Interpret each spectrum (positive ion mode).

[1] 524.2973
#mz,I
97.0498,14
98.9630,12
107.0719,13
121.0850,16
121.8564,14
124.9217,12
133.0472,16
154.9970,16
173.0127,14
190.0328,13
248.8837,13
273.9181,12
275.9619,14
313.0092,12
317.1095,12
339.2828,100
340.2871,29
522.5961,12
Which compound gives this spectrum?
Best ion formula, uncertain: C24H47NO9P+. It comes off at 333 s.

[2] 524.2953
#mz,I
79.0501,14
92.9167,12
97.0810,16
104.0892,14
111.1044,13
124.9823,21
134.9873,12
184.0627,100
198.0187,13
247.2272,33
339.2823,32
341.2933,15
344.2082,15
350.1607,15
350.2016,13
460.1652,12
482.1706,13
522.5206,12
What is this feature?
Best ion formula, uncertain: C24H47NO9P+. This scan alone may not settle the call. Much of the strong signal is not assigned to this ion. It comes off at 336 s.

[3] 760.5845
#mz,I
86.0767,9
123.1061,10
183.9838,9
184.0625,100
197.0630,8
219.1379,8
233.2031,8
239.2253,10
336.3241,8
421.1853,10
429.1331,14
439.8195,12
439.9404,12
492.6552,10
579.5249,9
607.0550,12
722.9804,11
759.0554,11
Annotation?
Best ion formula, uncertain: C42H83NO8P+. Much of the strong signal is not assigned to this ion. It comes off at 338 s.

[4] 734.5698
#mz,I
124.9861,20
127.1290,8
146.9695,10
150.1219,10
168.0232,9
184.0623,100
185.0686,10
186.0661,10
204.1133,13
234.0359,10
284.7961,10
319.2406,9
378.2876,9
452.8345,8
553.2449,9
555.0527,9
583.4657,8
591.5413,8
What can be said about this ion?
Best ion formula, uncertain: C40H81NO8P+. It comes off at 407 s.

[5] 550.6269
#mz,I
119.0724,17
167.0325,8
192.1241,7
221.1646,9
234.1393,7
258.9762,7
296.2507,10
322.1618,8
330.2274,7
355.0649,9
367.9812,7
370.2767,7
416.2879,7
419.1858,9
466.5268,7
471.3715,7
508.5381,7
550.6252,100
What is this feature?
Best ion formula, uncertain: C38H80N+. It comes off at 411 s.

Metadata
Source: Homo sapiens
Mass spectrometer: maXis
Preparation in this study: Sputum thawed, extracted with ethyl acetate/methanol or ethanol, diluted in methanol with ampicillin standard; UPLC Kinetex C18 column, 0.1% formic acid water/acetonitrile gradient, Bruker maXis impact qTOF.
Method: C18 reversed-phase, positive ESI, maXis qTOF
Material: mouth rinse
Data set: Cross Sectional CF Sputum Samples
Repository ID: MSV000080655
